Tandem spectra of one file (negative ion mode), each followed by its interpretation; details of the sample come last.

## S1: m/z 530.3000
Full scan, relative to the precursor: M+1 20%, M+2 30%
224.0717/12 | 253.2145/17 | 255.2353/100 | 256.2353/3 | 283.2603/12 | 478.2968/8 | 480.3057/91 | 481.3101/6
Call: Ion formula C24H50ClNO7P-; adduct and structure open. Retention time: 3.2 min.

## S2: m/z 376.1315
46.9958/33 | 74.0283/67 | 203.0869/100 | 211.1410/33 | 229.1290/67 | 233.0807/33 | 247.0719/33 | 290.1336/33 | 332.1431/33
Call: Ion formula probably C21H18N3O4-. A better scan would help confirm this. Retention time: 3.1 min.

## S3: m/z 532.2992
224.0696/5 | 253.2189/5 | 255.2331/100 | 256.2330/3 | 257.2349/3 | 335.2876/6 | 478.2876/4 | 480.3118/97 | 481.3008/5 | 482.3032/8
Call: Likely the lipid LPC 16:0 (C24H50NO7P, [M+Cl]-). What was isolated is the M+2 isotope of that ion. (p = 0.71). Retention time: 3.2 min.

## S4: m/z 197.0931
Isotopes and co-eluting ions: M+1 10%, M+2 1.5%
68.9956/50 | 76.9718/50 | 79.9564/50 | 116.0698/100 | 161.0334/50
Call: Ion formula probably C9H13N2O3-. Much of the strong signal is not assigned to this ion. Retention time: 3.2 min.

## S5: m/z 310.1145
83.0515/20 | 133.0160/60 | 178.0732/100 C7H8N5O- loss of C5H8O4
Call: [M-H]- of C12H17N5O5; best candidate, uncertain: N2,N2-Dimethylguanosine, CN(C)c1nc2c(ncn2C2OC(CO)C(O)C2O)c(=O)[nH]1. (p = 0.53). Retention time: 3.1 min.
Possible structures for C12H17N5O5 [M-H]- (probability): N2,N2-Dimethylguanosine, CN(C)c1nc2c(ncn2C2OC(CO)C(O)C2O)c(=O)[nH]1: 53%; CCNc1nc2c(ncn2C2OC(CO)C(O)C2O)c(=O)[nH]1: 6%; something else: 41%

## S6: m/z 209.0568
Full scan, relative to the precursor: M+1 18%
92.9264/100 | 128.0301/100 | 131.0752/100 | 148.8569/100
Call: Ion formula probably C9H9N2O4-. Much of the strong signal is not assigned to this ion. Retention time: 3.1 min.

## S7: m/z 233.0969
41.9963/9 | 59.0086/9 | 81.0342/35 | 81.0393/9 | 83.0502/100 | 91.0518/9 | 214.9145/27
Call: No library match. Candidate ion formulas, none certain: C17H13O- (score 0.77, explains 48%); C9H17N2O3S- (score 0.15, explains 57%). The first would be C17H14O as [M-H]-. Assuming C17H13O-: main product ions: 83.0502 C5H7O-, 81.0342 C5H5O-. Retention time: 3.1 min.

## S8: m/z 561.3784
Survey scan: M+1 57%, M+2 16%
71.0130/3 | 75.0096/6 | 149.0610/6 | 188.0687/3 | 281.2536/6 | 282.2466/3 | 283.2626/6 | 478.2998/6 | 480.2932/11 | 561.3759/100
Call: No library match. Formula: undetermined. Fragments with one fitting formula: 75.0096 C2H3O3-, 71.0130 C3H3O2-. Retention time: 3.1 min.

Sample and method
Sample origin: Homo sapiens
MS platform: ABI Sciex 6600 TripleTOF
Study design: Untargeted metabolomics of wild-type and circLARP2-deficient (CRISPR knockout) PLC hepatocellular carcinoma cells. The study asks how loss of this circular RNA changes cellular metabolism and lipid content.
Sample metadata: material: Cultured cells; strain: PLC/PRF/5 (PLC) hepatocellular carcinoma cell line; genotype: wild type; chromatography: HILIC; ACQUITY UPLC BEH Amide (100 x 2.1mm,1.7um)
Project: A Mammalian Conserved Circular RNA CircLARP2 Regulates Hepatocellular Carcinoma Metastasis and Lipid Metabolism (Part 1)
